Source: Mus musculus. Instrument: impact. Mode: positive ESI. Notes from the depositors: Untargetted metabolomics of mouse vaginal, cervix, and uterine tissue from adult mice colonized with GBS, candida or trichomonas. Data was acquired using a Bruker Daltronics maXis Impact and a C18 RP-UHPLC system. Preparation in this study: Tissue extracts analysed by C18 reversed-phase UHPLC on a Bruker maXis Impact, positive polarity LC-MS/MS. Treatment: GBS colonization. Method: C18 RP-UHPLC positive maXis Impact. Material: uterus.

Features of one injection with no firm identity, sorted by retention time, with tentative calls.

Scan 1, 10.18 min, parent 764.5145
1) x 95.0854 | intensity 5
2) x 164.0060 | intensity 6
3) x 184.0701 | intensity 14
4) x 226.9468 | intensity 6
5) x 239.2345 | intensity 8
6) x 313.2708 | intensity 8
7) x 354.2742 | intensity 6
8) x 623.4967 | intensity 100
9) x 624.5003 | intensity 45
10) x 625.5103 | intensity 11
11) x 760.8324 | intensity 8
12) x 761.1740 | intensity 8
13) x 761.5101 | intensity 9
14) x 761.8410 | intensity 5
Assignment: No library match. No confident formula. Mass differences fit C2H8NO4P to 623.4967. By mass alone: 95.0854 C7H11+.

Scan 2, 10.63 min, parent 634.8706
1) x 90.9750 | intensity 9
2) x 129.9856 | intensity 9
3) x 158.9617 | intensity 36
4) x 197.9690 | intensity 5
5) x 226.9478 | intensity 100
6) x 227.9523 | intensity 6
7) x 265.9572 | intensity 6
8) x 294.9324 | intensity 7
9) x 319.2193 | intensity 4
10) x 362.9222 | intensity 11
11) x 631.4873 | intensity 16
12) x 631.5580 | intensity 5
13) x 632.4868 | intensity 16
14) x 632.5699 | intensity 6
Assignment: Reads as inorganic or metal-containing ion. Confidence 0.80.

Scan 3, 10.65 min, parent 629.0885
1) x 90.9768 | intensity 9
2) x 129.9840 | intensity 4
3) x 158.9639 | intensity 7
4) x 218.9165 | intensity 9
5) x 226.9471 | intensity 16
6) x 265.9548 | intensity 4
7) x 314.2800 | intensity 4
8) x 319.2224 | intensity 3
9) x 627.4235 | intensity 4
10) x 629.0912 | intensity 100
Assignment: Reads as inorganic or metal-containing ion. Confidence 0.80.

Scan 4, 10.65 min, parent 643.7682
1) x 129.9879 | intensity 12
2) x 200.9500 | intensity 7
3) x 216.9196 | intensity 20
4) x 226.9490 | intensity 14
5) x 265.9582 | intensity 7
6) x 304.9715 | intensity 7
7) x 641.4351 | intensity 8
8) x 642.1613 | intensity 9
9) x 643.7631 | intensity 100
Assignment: Reads as inorganic or metal-containing ion. Confidence 0.80.

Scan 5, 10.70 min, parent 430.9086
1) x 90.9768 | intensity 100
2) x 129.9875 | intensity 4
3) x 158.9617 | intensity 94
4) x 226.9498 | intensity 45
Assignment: Reads as inorganic or metal-containing ion. Confidence 0.80.

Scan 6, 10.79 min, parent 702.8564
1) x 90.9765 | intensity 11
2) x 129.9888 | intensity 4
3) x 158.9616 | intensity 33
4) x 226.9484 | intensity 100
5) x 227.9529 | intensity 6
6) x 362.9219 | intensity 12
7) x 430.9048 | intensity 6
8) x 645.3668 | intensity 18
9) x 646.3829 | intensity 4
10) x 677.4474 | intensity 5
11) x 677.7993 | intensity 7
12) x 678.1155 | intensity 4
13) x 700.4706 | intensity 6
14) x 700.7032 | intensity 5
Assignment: Likely salt cluster ion: C7H14O21P2Na9+. Confidence 0.82.

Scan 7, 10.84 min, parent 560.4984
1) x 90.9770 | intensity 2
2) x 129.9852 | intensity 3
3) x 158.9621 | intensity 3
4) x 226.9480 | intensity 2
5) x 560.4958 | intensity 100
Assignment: Reads as inorganic or metal-containing ion. A better scan would help confirm this. Confidence 0.78.

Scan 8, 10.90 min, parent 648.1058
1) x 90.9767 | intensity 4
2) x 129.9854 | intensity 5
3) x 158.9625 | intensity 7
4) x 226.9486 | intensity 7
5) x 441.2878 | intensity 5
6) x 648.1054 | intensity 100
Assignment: Reads as inorganic or metal-containing ion. Confidence 0.80.

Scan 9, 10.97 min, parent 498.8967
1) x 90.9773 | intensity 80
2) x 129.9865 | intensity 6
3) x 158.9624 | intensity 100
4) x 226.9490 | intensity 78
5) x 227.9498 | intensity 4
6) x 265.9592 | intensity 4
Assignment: Likely salt cluster ion: C7H3O10F6Na6+. Confidence 0.96.

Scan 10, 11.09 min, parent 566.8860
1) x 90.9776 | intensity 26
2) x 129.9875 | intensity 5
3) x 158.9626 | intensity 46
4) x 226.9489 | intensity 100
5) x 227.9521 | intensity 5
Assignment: Reads as inorganic or metal-containing ion. Confidence 0.80.

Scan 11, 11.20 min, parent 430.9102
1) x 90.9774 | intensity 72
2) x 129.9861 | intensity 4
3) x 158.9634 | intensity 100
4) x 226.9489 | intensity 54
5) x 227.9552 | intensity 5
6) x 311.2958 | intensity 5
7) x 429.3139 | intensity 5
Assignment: Reads as inorganic or metal-containing ion. Confidence 0.80.

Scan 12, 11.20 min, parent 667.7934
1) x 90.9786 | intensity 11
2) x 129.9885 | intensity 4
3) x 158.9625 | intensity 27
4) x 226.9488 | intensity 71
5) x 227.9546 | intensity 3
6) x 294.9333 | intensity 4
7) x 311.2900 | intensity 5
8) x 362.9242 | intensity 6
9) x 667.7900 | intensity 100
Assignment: Reads as inorganic or metal-containing ion. Confidence 0.80.

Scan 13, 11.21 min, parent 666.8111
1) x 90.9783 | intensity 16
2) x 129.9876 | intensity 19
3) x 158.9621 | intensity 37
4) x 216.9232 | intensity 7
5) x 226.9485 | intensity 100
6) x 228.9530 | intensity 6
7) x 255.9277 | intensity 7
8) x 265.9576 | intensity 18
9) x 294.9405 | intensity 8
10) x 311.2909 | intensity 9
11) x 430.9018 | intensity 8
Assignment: Reads as inorganic or metal-containing ion. Confidence 0.80.

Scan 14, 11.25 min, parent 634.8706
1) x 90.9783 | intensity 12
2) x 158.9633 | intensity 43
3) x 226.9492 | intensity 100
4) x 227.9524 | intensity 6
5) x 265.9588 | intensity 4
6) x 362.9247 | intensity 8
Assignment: Reads as inorganic or metal-containing ion. Confidence 0.80.

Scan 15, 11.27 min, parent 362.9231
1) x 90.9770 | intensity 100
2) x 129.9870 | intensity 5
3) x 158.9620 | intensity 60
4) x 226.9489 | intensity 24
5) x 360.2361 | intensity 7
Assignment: Reads as inorganic or metal-containing ion. Confidence 0.80.

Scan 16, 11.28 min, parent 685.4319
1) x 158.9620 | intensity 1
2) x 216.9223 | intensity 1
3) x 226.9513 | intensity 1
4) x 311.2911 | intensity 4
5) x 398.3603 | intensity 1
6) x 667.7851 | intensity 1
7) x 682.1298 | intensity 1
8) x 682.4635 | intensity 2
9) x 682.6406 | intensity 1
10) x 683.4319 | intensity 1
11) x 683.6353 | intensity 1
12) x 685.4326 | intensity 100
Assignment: The ion is C42H63NaO4P+. Another ion of the same compound would help confirm this.

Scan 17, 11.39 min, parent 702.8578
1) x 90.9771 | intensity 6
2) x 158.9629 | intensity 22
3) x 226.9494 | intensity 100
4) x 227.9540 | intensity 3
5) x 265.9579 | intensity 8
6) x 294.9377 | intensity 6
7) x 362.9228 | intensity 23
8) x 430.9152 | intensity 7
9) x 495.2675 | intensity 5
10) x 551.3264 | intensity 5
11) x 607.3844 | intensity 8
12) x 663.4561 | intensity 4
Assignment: Likely salt cluster ion: C7H14O21P2Na9+. Confidence 0.82.

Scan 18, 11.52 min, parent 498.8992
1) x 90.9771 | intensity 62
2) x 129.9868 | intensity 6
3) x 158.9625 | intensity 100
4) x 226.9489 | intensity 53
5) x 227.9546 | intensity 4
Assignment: Likely salt cluster ion: C7H3O10F6Na6+. Confidence 0.96.

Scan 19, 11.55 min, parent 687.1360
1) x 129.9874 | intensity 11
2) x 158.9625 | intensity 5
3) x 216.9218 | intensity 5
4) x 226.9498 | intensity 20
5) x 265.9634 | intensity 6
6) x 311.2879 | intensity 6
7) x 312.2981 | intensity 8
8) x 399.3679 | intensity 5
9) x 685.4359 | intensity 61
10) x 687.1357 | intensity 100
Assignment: Reads as inorganic or metal-containing ion. A better scan would help confirm this. Confidence 0.78.

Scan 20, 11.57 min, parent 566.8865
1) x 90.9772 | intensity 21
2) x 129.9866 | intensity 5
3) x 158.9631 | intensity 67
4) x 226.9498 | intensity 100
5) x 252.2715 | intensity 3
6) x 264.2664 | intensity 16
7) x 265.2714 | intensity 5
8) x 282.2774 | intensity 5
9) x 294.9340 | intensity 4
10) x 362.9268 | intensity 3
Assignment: Reads as inorganic or metal-containing ion. Confidence 0.80.

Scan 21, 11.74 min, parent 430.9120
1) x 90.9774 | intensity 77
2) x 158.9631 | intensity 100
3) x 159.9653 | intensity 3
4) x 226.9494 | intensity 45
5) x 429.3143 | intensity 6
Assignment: Reads as inorganic or metal-containing ion. Confidence 0.80.

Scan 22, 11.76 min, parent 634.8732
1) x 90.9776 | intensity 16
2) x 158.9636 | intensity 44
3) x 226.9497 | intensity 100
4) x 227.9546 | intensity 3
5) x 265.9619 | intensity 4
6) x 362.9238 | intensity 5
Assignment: Reads as inorganic or metal-containing ion. Confidence 0.80.

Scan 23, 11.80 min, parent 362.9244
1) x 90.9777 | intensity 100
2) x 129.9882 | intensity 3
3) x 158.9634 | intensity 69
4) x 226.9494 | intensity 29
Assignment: Reads as inorganic or metal-containing ion. Confidence 0.80.

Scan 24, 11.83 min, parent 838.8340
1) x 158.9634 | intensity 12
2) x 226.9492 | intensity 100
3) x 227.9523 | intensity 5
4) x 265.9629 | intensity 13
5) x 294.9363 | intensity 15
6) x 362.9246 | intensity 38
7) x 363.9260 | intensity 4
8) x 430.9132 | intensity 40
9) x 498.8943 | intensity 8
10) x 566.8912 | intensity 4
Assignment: Likely salt cluster ion: C12H8O20F6Na11+. Confidence 0.89.

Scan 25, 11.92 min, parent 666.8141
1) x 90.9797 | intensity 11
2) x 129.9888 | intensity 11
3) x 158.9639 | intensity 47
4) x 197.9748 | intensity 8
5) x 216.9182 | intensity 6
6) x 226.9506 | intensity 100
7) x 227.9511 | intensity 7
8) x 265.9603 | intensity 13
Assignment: Reads as inorganic or metal-containing ion. Confidence 0.80.

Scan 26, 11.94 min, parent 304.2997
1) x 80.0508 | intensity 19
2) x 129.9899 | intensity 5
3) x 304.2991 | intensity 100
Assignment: The ion is C21H38N+. A better scan would help confirm this.

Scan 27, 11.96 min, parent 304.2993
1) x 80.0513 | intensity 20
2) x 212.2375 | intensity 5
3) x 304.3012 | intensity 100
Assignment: The ion is C21H38N+. A better scan would help confirm this.

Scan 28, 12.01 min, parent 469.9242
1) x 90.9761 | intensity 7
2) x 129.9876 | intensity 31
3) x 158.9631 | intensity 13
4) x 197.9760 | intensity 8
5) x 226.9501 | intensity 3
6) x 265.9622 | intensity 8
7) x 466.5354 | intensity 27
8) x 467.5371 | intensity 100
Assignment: Reads as inorganic or metal-containing ion. Confidence 0.80.

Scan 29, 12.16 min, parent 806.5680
1) x 86.0977 | intensity 5
2) x 146.9816 | intensity 30
3) x 158.9647 | intensity 11
4) x 184.0728 | intensity 100
5) x 207.9968 | intensity 7
6) x 226.9505 | intensity 44
7) x 362.9254 | intensity 13
8) x 430.9131 | intensity 12
9) x 601.5197 | intensity 6 | ann C39H69O4+
10) x 623.5035 | intensity 13
11) x 624.5072 | intensity 6
12) x 747.4941 | intensity 14 | ann C43H72O8P+
13) x 748.5010 | intensity 8
14) x 806.5674 | intensity 29 | ann C46H81NO8P+ (precursor)
Assignment: Likely formula C46H80NO8P ([M+H]+, ion C46H81NO8P+). Class: Glycerophospholipids. A better scan would help confirm this. Confidence 0.88.
